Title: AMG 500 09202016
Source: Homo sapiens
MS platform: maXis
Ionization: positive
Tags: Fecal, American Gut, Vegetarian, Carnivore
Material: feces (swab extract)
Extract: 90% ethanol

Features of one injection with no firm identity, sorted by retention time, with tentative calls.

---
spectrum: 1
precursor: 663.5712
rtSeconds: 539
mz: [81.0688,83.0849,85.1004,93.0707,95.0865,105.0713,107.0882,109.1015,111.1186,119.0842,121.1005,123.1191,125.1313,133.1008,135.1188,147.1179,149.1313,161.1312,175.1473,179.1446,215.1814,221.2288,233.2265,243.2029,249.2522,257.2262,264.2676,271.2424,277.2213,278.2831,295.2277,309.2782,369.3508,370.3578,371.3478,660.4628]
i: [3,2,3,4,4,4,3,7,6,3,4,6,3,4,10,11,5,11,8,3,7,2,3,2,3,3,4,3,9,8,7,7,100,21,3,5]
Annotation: Ion C45H75O3+, likely [M+H]+ of C45H74O3; structure open. Class: Steroids and steroid derivatives. Estimated probability 0.85.
Possible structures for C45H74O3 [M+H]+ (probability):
CCCCCCCc1ccc(CCCCCCC(=O)OC2CCC3(C)C(=CCC4C3CCC3(C)C(C(C)CCCC(C)C)CCC43)C2)o1 0.14
CCCCCc1ccc(CCCCCCCCC(=O)OC2CCC3(C)C(=CCC4C3CCC3(C)C(C(C)CCCC(C)C)CCC43)C2)o1 0.13
CCCCCc1oc(CCCCCCC(=O)OC2CCC3(C)C(=CCC4C3CCC3(C)C(C(C)CCCC(C)C)CCC43)C2)c(C)c1C 0.05
not listed 0.68
Assigned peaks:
m/z 370.3578 C27H46+•
m/z 369.3508 C27H45+
m/z 309.2782 C20H37O2+
m/z 175.1473 C13H19+
m/z 161.1312 C12H17+
m/z 149.1313 C11H17+
m/z 109.1015 C8H13+

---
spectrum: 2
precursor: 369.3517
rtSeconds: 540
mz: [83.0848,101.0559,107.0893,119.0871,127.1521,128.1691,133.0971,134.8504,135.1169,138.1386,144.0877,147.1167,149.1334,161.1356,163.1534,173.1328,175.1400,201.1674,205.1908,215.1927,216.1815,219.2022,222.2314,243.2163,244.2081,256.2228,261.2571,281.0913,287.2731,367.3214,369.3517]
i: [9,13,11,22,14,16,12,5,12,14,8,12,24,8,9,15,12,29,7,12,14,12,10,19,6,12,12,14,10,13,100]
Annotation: The ion is C27H45+. A better scan would help confirm this. Much of the strong signal is not assigned to this ion.

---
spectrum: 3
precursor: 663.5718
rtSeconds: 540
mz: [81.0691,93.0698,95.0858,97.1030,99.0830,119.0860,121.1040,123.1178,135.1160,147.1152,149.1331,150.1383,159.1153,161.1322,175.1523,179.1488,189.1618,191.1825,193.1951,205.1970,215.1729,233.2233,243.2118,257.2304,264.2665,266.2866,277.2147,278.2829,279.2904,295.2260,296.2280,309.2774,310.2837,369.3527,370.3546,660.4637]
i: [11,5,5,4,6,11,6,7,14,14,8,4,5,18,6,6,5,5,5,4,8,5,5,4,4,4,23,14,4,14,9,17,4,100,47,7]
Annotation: Best ion formula, uncertain: C45H75O3+. A better scan would help confirm this.

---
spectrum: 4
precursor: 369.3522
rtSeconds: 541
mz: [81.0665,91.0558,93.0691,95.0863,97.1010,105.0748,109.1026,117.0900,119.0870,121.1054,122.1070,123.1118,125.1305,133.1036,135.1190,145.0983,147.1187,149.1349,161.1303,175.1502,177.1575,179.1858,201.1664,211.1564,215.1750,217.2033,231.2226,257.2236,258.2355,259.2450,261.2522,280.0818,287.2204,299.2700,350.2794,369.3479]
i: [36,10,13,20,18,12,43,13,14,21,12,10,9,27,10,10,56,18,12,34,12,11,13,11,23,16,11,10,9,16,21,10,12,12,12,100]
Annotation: Low-mass fragments fit 97.1010 C7H13+, 93.0691 C7H9+. No formula scored well. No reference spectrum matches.

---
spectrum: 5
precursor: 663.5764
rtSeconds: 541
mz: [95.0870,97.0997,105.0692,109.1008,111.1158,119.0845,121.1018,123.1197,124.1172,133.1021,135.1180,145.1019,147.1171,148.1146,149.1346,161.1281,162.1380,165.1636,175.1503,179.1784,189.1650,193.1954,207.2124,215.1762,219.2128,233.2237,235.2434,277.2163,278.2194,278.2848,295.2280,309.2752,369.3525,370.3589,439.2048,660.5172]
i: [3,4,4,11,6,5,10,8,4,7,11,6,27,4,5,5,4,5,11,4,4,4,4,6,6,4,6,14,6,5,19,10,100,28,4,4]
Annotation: Low-mass fragments fit 161.1281 C7H17N2O2+, 147.1171 C11H15+, 111.1158 C8H15+, 109.1008 C8H13+. No formula scored well. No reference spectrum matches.

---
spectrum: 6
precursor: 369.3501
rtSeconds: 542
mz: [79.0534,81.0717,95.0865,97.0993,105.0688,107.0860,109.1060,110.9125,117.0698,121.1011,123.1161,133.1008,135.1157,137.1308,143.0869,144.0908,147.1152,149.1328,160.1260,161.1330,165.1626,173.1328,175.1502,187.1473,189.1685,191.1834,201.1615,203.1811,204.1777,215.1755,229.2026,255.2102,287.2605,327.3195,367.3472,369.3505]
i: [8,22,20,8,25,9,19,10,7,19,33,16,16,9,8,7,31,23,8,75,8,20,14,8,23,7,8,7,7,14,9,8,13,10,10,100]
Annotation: Best ion formula, uncertain: C27H45+. Estimated probability 0.53.
Assigned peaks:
m/z 255.2102 C19H27+
m/z 187.1473 C14H19+
m/z 173.1328 C13H17+
m/z 165.1626 C12H21+
m/z 161.1330 C12H17+
m/z 149.1328 C11H17+
m/z 135.1157 C10H15+
m/z 133.1008 C10H13+
m/z 123.1161 C9H15+
m/z 121.1011 C9H13+
m/z 117.0698 C9H9+
m/z 107.0860 C8H11+
m/z 105.0688 C8H9+
m/z 79.0534 C6H7+

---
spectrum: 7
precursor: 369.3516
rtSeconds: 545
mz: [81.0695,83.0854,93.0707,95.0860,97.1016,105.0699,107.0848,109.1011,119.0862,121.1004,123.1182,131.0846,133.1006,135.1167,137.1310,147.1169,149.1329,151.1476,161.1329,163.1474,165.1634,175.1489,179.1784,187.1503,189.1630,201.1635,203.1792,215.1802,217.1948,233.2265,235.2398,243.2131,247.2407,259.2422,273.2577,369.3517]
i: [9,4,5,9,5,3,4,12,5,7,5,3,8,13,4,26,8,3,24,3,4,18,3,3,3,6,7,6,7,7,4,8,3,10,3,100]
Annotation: [M+H-H2O]+ of C27H46O; best candidate, uncertain: Cholesterol, CC(C)CCCC(C)C1CCC2C3CC=C4CC(O)CCC4(C)C3CCC12C. Class: Steroids and steroid derivatives. Estimated probability 0.60.
Possible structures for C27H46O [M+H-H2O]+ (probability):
Cholesterol, CC(C)CCCC(C)C1CCC2C3CC=C4CC(O)CCC4(C)C3CCC12C 0.60
not listed 0.40
Assigned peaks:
m/z 369.3517 precursor
m/z 273.2577 C20H33+
m/z 259.2422 C19H31+
m/z 247.2407 C18H31+
m/z 233.2265 C17H29+
m/z 217.1948 C16H25+
m/z 203.1792 C15H23+
m/z 201.1635 C15H21+
m/z 189.1630 C14H21+
m/z 179.1784 C13H23+
m/z 165.1634 C12H21+
m/z 163.1474 C12H19+
m/z 161.1329 C12H17+
m/z 151.1476 C11H19+
m/z 149.1329 C11H17+
m/z 147.1169 C11H15+
m/z 135.1167 C10H15+
m/z 133.1006 C10H13+
m/z 131.0846 C10H11+
m/z 121.1004 C9H13+
m/z 119.0862 C9H11+
m/z 109.1011 C8H13+
m/z 107.0848 C8H11+
m/z 105.0699 C8H9+
m/z 97.1016 C7H13+
m/z 95.0860 C7H11+
m/z 83.0854 C6H11+
m/z 81.0695 C6H9+

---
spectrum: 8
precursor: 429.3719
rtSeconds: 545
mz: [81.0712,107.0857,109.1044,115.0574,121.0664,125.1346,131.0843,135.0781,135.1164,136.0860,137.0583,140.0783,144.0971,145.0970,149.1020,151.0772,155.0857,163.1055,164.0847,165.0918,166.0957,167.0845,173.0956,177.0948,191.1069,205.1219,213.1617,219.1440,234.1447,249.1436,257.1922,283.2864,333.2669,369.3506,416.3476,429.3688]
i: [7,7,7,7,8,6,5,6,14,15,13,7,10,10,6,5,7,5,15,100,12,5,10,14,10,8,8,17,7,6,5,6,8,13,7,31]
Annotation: The ion is C29H49O2+.

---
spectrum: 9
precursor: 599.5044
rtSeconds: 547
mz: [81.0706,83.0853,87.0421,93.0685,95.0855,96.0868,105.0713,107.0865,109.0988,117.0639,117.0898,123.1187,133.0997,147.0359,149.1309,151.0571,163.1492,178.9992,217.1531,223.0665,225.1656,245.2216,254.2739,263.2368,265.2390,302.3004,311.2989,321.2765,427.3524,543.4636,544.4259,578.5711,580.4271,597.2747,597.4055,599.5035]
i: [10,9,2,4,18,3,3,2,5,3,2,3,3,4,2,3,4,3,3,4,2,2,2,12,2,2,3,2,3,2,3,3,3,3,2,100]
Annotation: Best ion formula, uncertain: C39H67O4+.

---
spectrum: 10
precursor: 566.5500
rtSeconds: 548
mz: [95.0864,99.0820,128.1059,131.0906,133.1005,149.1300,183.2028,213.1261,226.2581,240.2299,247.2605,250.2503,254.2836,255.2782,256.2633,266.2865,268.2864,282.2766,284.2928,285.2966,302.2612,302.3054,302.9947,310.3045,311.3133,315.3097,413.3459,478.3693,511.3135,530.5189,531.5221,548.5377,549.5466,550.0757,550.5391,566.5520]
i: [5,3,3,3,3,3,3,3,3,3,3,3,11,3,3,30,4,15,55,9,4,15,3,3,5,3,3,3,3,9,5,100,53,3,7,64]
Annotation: Tentatively the lipid Cer 36:1;O2 (C36H71NO3, [M+H]+). Estimated probability 0.55.
Assigned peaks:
m/z 566.5520 precursor
m/z 548.5377 C36H70NO2+
m/z 302.3054 C18H40NO2+
m/z 284.2928 C18H38NO+
m/z 254.2836 C17H36N+

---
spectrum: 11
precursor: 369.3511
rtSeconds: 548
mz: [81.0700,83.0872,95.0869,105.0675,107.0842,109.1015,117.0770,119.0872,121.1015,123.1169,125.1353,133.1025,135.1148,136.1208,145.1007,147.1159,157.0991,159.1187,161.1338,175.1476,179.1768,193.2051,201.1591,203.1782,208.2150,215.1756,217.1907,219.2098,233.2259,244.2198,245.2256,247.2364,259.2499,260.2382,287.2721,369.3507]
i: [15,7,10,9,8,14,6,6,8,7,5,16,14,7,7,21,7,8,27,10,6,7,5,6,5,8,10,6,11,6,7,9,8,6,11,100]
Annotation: The ion is C27H45+.

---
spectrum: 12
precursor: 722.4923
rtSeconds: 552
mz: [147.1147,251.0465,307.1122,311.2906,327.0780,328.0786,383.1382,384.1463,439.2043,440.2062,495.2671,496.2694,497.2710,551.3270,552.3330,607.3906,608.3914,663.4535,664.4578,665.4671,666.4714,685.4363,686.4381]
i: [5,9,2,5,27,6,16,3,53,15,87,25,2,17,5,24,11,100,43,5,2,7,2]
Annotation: Best ion formula, uncertain: C44H69NO5P+. Estimated probability 0.58.
Assigned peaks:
m/z 665.4671 C42H66O4P+
m/z 663.4535 C42H64O4P+
m/z 607.3906 C38H56O4P+
m/z 551.3270 C34H48O4P+
m/z 439.2043 C26H32O4P+
m/z 383.1382 C22H24O4P+
m/z 327.0780 C18H16O4P+
m/z 251.0465 C12H12O4P+

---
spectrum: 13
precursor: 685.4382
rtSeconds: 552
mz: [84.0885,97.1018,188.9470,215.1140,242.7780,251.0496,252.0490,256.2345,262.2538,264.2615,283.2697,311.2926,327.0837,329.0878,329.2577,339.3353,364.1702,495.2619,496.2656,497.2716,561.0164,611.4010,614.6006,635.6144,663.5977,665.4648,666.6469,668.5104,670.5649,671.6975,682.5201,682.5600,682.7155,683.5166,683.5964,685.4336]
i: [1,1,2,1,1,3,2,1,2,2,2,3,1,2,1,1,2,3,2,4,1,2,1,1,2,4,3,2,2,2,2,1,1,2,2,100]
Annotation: Best ion formula, uncertain: C42H63NaO4P+. Another ion of the same compound would help confirm this.

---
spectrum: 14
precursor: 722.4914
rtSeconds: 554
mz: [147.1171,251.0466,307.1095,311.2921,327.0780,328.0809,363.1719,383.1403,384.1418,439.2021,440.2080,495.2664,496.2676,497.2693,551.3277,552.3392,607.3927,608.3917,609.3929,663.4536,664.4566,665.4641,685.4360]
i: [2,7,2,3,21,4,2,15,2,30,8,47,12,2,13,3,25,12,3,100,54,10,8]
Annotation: Best ion formula, uncertain: C44H69NO5P+. Estimated probability 0.58.
Assigned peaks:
m/z 663.4536 C42H64O4P+
m/z 551.3277 C34H48O4P+
m/z 495.2664 C30H40O4P+
m/z 439.2021 C26H32O4P+
m/z 327.0780 C18H16O4P+
m/z 251.0466 C12H12O4P+

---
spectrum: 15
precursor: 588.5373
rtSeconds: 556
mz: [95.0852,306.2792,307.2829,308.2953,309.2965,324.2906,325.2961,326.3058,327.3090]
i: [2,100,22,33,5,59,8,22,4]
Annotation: Ion C38H70NO3+, likely [M+H]+ of C38H69NO3; structure open. Class: Fatty Acyls. Estimated probability 0.90.
Possible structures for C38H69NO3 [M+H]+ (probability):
CCCCCC=CCC=CCCCCCCCC(=O)NCCOC(=O)CCCCCCCC=CCCCCCCCC (in silico) 0.19
not listed 0.81
Assigned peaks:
m/z 326.3058 C20H40NO2+
m/z 308.2953 C20H38NO+
m/z 306.2792 C20H36NO+

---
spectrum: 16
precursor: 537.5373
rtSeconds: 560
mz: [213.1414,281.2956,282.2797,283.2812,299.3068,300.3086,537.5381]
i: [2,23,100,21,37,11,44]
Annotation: [M+H]+ of C34H68N2O2; a weak lead is N-[2-(hexadecanoylamino)ethyl]hexadecanamide, CCCCCCCCCCCCCCCC(=O)NCCNC(=O)CCCCCCCCCCCCCCC or something close to it. A better scan would help confirm this. Estimated probability 0.54.
Possible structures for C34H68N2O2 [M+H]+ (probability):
N-[2-(hexadecanoylamino)ethyl]hexadecanamide, CCCCCCCCCCCCCCCC(=O)NCCNC(=O)CCCCCCCCCCCCCCC 0.54
not listed 0.46
Assigned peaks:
m/z 537.5381 precursor
m/z 282.2797 C18H36NO+
m/z 281.2956 C18H37N2+
